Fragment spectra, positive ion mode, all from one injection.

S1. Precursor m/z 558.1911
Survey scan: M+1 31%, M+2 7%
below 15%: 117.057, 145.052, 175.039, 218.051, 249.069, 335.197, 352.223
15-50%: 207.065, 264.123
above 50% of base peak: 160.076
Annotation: Candidate ion formulas, none certain: C27H32N3O8S+ (95% of fragment height). It comes off at 316 s. Collision energy 30.

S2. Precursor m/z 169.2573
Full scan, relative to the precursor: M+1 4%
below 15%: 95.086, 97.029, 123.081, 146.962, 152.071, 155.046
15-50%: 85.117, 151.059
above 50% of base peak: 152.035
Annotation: Unknown. It comes off at 319 s. Collision energy 30.

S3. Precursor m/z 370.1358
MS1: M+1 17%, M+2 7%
below 15%: 55.055 [C4H7+], 61.011 [C2H5S+], 67.054 [C5H7+], 80.983, 83.086 [C6H11+], 127.039 [C6H7O3+], 127.058 [C7H11S+], 145.050 [C6H9O4+], 190.072 [C8H16NS2+]
15-50%: 69.070 [C5H9+], 85.029 [C4H5O2+], 93.070 [C7H9+], 208.083 [C8H18NOS2+]
above 50% of base peak: 110.097 [C7H12N+]
Annotation: Tentatively desulfoglucolesquerellin, CSCCCCCCC(=NO)SC1OC(CO)C(O)C(O)C1O (C14H27NO6S2, [M+H]+). Confidence 0.60. It comes off at 320 s. Collision energy 30.
Structure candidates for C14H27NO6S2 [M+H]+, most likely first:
  desulfoglucolesquerellin, CSCCCCCCC(=NO)SC1OC(CO)C(O)C(O)C1O: 0.60
  other: 0.40

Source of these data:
Sample origin: Arabidopsis thaliana
Acquired on: Thermo Q Exactive HF hybrid Orbitrap
Sample: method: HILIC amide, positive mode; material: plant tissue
Study: Arabidopsis Nit1 knockout metabolomics
